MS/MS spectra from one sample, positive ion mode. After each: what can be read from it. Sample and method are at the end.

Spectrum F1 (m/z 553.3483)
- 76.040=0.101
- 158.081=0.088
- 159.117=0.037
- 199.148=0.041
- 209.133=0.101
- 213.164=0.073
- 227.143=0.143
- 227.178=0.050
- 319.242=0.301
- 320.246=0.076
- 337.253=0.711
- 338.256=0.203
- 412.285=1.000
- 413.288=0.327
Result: Best ion formula, uncertain: C29H49N2O8+. Elutes at 587 s.

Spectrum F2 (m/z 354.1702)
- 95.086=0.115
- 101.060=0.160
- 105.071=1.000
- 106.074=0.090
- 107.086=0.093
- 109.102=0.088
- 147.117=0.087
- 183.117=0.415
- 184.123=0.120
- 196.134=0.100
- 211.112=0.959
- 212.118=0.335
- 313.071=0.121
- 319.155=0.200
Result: Best ion formula, uncertain: C21H24NO4+. Another ion of the same compound would help confirm this. (p = 0.85). Elutes at 587 s.
Annotated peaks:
95.086 C7H11+
101.060 C5H9O2+
105.071 C8H9+
107.086 C8H11+
109.102 C8H13+
147.117 C11H15+
183.117 C14H15+
196.134 C11H18NO2+
211.112 C15H15O+

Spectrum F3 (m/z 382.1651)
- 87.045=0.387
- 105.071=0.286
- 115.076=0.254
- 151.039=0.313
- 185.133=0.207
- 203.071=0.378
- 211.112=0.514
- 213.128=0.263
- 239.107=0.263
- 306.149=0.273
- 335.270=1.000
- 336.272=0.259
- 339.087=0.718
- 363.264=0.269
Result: The ion is C22H24NO5+. This scan alone may not settle the call. (p = 0.98). Elutes at 588 s.
Annotated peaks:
87.045 C4H7O2+
105.071 C8H9+
115.076 C6H11O2+
151.039 C8H7O3+
185.133 C14H17+
203.071 C12H11O3+
211.112 C15H15O+
213.128 C15H17O+
239.107 C16H15O2+
306.149 C20H20NO2+ (C2H4O3 lost)

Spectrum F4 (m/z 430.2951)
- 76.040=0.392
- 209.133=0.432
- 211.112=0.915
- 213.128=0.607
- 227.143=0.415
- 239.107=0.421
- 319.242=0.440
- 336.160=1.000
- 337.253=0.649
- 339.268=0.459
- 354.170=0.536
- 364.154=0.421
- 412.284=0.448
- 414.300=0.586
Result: Best ion formula, uncertain: C26H40NO4+. (p = 0.86). Elutes at 588 s.
Annotated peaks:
76.040 C2H6NO2+
209.133 C16H17+
211.112 C15H15O+
213.128 C15H17O+
227.143 C16H19O+
319.242 C24H31+
337.253 C24H33O+ (C2H7NO3 lost)
339.268 C24H35O+ (C2H5NO3 lost)
412.284 C26H38NO3+ (H2O lost)

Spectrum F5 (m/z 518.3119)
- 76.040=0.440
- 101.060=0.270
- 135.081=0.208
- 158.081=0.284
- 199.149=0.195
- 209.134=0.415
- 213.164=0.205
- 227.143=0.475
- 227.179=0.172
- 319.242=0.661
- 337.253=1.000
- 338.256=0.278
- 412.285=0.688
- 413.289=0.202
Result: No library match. Candidate ion formulas, none certain: C29H44NO7+ (score 0.76, explains 96%). Under C29H44NO7+: fragment formulas: 412.285 C26H38NO3+, 337.253 C24H33O+, 319.242 C24H31+, 227.143 C16H19O+, 213.164 C16H21+, 209.134 C16H17+, 199.149 C15H19+, 158.081 C7H12NO3+, 101.060 C5H9O2+. Elutes at 589 s.

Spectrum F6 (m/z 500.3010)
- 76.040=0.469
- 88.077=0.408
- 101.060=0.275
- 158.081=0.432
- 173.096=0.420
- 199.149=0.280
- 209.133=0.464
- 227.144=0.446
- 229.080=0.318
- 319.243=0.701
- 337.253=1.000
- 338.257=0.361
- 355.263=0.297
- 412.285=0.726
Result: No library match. No formula scored well. Fragments with one fitting formula: 101.060 C5H9O2+, 88.077 C4H10NO+, 76.040 C2H6NO2+. Elutes at 589 s.

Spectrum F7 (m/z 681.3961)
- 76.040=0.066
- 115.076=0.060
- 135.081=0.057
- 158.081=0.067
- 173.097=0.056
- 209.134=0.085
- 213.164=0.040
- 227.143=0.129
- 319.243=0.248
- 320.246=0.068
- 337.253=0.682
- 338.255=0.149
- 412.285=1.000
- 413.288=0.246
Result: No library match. Candidate ion formulas, none certain: C35H57N2O11+ (score 0.11, explains 100%). Fragments with one fitting formula: 76.040 C2H6NO2+. Elutes at 590 s.

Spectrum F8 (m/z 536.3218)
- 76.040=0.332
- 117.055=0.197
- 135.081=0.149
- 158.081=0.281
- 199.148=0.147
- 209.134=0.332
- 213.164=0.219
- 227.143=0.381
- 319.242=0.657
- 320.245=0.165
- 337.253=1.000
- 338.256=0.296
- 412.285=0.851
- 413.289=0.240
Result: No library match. No formula scored well. Fragments with one fitting formula: 117.055 C5H9O3+, 76.040 C2H6NO2+. Elutes at 591 s.

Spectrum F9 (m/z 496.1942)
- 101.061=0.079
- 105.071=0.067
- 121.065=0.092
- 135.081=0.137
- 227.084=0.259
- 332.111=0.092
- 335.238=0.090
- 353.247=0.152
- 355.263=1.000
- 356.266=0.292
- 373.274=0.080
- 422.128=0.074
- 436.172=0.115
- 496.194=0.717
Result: C25H31NNaO8+; most likely C25H31NO8 as [M+Na]+. No structure assigned. Some main peaks are unassigned, so the spectrum may be mixed. Elutes at 592 s.

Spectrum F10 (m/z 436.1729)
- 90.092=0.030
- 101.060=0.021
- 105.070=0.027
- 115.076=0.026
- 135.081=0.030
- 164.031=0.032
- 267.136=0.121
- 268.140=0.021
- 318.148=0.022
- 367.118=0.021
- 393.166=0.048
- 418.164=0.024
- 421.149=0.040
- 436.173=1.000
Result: C23H27NNaO6+; most likely C23H27NO6 as [M+Na]+. No structure assigned. (p = 0.80). Elutes at 593 s.
Annotated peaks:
90.092 C4H12NO+
101.060 C5H9O2+
105.070 C8H9+
115.076 C6H11O2+
164.031 C6H7NNaO3+
267.136 C16H20NaO2+
318.148 C19H21NNaO2+
418.164 C23H25NNaO5+ (H2O lost)
421.149 C22H24NNaO6+•
436.173 precursor

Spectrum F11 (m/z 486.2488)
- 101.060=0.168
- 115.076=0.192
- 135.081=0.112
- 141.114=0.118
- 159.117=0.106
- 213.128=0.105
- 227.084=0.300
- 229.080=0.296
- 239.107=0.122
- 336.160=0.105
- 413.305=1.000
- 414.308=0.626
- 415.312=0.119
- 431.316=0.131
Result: Best ion formula, uncertain: C27H36NO7+. Another ion of the same compound would help confirm this. Some main peaks are unassigned, so the spectrum may be mixed. Elutes at 595 s.

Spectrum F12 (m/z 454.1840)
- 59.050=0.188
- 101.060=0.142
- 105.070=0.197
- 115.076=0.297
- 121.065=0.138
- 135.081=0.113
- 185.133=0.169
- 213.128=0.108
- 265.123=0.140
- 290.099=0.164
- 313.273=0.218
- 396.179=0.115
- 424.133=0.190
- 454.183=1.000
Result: Best ion formula, uncertain: C23H29NNaO7+. Another ion of the same compound would help confirm this. (p = 0.67). Elutes at 596 s.
Annotated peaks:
59.050 C3H7O+
101.060 C5H9O2+
105.070 C8H9+
115.076 C6H11O2+
185.133 C14H17+
213.128 C15H17O+
265.123 C18H17O2+
396.179 C21H27NNaO5+ (C2H2O2 lost)
454.183 precursor

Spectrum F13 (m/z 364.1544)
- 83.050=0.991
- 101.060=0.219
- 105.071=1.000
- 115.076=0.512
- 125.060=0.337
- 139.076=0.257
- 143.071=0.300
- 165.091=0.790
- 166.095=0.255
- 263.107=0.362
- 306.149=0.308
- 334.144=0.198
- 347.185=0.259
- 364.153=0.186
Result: Best ion formula, uncertain: C22H22NO4+. This scan alone may not settle the call. (p = 0.78). Elutes at 597 s.
Annotated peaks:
83.050 C5H7O+
101.060 C5H9O2+
105.071 C8H9+
115.076 C6H11O2+
125.060 C7H9O2+
139.076 C8H11O2+
143.071 C7H11O3+
165.091 C10H13O2+
263.107 C18H15O2+
306.149 C20H20NO2+ (C2H2O2 lost)
334.144 C21H20NO3+ (CH2O lost)
364.153 precursor

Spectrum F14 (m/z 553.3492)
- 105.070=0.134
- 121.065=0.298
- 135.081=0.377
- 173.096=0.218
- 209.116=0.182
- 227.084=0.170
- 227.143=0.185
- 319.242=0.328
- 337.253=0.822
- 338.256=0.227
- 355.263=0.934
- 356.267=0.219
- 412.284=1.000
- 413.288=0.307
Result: Best ion formula, uncertain: C29H49N2O8+. (p = 0.56). Elutes at 597 s.
Annotated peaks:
105.070 C8H9+
173.096 C12H13O+
227.143 C16H19O+
355.263 C24H35O2+
412.284 C26H38NO3+

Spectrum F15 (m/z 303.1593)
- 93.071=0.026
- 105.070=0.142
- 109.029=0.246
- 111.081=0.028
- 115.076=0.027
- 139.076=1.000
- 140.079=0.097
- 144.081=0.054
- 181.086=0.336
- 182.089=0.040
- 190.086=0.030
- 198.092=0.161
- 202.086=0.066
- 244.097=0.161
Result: C18H23O4+; most likely C18H22O4 as [M+H]+. No structure assigned. (p = 0.74). Elutes at 597 s.
Annotated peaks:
105.070 C8H9+
109.029 C6H5O2+
139.076 C8H11O2+
181.086 C10H13O3+

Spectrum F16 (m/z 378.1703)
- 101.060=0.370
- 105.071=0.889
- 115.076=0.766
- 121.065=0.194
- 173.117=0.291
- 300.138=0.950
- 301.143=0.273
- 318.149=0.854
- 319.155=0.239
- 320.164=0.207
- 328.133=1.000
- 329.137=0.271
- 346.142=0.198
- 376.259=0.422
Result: Best ion formula, uncertain: C23H24NO4+. Possibly formed in the source. (p = 0.62). Elutes at 598 s.
Annotated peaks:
101.060 C5H9O2+
105.071 C8H9+
115.076 C6H11O2+
173.117 C9H17O3+
300.138 C21H18NO+ (C2H6O3 lost)
318.149 C21H20NO2+ (C2H4O2 lost)
328.133 C22H18NO2+ (CH6O2 lost)

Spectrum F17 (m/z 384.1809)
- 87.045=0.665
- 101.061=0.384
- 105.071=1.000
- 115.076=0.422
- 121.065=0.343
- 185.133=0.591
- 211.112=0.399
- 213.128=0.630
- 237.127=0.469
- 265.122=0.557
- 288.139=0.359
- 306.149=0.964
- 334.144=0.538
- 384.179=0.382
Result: C22H26NO5+; most likely C22H25NO5 as [M+H]+. No structure assigned. (p = 0.78). Elutes at 598 s.
Annotated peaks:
87.045 C4H7O2+
101.061 C5H9O2+
105.071 C8H9+
115.076 C6H11O2+
185.133 C14H17+
211.112 C15H15O+
213.128 C15H17O+
237.127 C17H17O+
265.122 C18H17O2+
288.139 C20H18NO+ (C2H8O4 lost)
306.149 C20H20NO2+ (C2H6O3 lost)
334.144 C21H20NO3+ (CH6O2 lost)
384.179 precursor

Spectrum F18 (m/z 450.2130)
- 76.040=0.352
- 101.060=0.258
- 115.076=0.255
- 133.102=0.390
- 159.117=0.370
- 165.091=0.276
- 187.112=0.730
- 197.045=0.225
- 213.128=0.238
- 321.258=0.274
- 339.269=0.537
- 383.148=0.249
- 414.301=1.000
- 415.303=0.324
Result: Best ion formula, uncertain: C23H32NO8+. This scan alone may not settle the call. (p = 0.75). Elutes at 598 s.
Annotated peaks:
101.060 C5H9O2+
115.076 C6H11O2+
133.102 C10H13+
159.117 C12H15+
165.091 C10H13O2+
187.112 C13H15O+
197.045 C9H9O5+
213.128 C15H17O+
383.148 C22H23O6+ (CH9NO2 lost)

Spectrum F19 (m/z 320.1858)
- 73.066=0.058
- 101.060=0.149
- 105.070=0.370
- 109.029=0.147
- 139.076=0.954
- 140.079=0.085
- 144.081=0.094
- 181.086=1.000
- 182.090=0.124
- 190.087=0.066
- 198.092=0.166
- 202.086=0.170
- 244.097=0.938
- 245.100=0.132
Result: Best ion formula, uncertain: C18H26NO4+. Another ion of the same compound would help confirm this. (p = 0.69). Elutes at 598 s.
Annotated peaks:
73.066 C4H9O+
101.060 C5H9O2+
105.070 C8H9+
109.029 C6H5O2+
139.076 C8H11O2+
181.086 C10H13O3+
190.087 C11H12NO2+
202.086 C12H12NO2+

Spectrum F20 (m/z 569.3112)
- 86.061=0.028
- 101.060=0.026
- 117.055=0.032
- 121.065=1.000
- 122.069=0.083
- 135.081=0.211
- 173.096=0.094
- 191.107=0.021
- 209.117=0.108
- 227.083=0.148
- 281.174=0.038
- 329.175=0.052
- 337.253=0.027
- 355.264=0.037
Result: Best ion formula, uncertain: C33H45O8+. (p = 0.51). Elutes at 599 s.
Annotated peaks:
173.096 C12H13O+
209.117 C12H17O3+
329.175 C20H25O4+

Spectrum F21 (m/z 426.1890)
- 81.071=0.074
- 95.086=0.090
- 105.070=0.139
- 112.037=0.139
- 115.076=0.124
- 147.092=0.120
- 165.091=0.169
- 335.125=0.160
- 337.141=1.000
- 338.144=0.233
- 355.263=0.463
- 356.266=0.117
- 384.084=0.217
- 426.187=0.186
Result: C22H29NNaO6+; most likely C22H29NO6 as [M+Na]+. No structure assigned. (p = 0.89). Elutes at 599 s.
Annotated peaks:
81.071 C6H9+
95.086 C7H11+
105.070 C8H9+
112.037 C3H7NNaO2+
115.076 C6H11O2+
165.091 C10H13O2+
335.125 C19H20NaO4+ (C3H9NO2 lost)
337.141 C19H22NaO4+ (C3H7NO2 lost)
426.187 precursor

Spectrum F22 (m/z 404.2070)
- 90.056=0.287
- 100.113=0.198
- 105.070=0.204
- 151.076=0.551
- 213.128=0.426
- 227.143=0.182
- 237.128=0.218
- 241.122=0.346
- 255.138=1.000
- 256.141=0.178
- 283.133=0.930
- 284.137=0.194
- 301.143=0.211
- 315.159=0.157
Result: C22H30NO6+; most likely C22H29NO6 as [M+H]+. No structure assigned. (p = 0.86). Elutes at 600 s.
Annotated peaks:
90.056 C3H8NO2+
100.113 C6H14N+
105.070 C8H9+
151.076 C9H11O2+
213.128 C15H17O+
227.143 C16H19O+
237.128 C17H17O+
241.122 C16H17O2+
255.138 C17H19O2+
283.133 C18H19O3+
301.143 C18H21O4+
315.159 C19H23O4+ (C3H7NO2 lost)

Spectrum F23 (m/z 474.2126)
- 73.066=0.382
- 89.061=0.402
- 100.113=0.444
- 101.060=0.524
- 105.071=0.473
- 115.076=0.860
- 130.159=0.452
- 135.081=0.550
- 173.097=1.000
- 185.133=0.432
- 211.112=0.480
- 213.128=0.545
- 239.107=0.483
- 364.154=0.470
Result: C25H32NO8+; most likely C25H31NO8 as [M+H]+. No structure assigned. (p = 0.83). Elutes at 601 s.
Annotated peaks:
73.066 C4H9O+
89.061 C4H9O2+
100.113 C6H14N+
101.060 C5H9O2+
105.071 C8H9+
115.076 C6H11O2+
130.159 C8H20N+
173.097 C12H13O+
185.133 C14H17+
211.112 C15H15O+
213.128 C15H17O+
239.107 C16H15O2+

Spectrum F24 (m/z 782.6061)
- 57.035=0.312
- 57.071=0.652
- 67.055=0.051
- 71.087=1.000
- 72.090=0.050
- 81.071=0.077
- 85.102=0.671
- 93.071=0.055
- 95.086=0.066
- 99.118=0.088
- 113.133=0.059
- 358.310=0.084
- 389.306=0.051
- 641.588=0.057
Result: Best ion formula, uncertain: C45H85NO7P+. Class: Glycerophospholipids. (p = 0.78). Elutes at 602 s.
Annotated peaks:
57.035 C3H5O+
57.071 C4H9+
67.055 C5H7+
71.087 C5H11+
81.071 C6H9+
85.102 C6H13+
93.071 C7H9+
95.086 C7H11+
99.118 C7H15+
113.133 C8H17+
358.310 C24H40NO+
389.306 C25H41O3+
641.588 C43H77O3+

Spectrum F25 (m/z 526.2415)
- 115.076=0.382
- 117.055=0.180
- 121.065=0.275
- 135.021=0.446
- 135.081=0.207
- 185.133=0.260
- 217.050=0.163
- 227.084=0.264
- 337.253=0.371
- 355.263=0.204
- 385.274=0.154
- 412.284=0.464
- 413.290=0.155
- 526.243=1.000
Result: C27H37NNaO8+; most likely C27H37NO8 as [M+Na]+. No structure assigned. Another ion of the same compound would help confirm this. (p = 0.86). Elutes at 603 s.
Annotated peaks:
115.076 C6H11O2+
117.055 C5H9O3+
185.133 C14H17+
217.050 C12H9O4+
385.274 C25H37O3+
526.243 precursor

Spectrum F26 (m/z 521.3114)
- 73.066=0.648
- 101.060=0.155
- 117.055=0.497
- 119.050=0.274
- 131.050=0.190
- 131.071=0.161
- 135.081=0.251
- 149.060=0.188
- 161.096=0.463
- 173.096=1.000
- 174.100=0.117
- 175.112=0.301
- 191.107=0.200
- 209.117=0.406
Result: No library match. No formula scored well. Fragments with one fitting formula: 117.055 C5H9O3+, 101.060 C5H9O2+, 73.066 C4H9O+. Elutes at 603 s.

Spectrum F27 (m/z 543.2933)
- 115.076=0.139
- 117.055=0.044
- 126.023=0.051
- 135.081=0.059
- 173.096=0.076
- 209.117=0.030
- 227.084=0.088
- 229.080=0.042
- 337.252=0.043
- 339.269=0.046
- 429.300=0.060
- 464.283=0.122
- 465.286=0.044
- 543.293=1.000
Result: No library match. No formula scored well. Fragments with one fitting formula: 117.055 C5H9O3+, 115.076 C6H11O2+. Elutes at 603 s.

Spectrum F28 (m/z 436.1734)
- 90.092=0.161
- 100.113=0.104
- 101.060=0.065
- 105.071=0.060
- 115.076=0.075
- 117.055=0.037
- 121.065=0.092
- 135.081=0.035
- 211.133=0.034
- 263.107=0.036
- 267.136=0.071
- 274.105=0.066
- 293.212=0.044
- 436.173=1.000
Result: C23H27NNaO6+; most likely C23H27NO6 as [M+Na]+. No structure assigned. (p = 0.78). Elutes at 604 s.
Annotated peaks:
90.092 C4H12NO+
100.113 C6H14N+
101.060 C5H9O2+
105.071 C8H9+
115.076 C6H11O2+
117.055 C5H9O3+
211.133 C12H19O3+
263.107 C18H15O2+
267.136 C16H20NaO2+
274.105 C13H17NNaO4+
436.173 precursor

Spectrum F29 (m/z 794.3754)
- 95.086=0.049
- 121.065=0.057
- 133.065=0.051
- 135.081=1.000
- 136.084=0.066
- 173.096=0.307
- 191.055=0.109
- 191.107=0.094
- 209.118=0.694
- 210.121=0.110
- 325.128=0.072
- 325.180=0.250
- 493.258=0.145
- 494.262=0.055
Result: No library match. No formula scored well. Elutes at 604 s.

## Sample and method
Organism: Fusarium fujikuroi
MS platform: Q Exactive
Sample: material: culture extract; medium: low-nitrogen ICI medium (6 mM NH4NO3); treatment: conditioned medium of R. solanacearum GMI1000 (ralsolamycin producer)
Project: Fusarium
Keywords: Co-Culture 10% ICI 100% ICI
Accession: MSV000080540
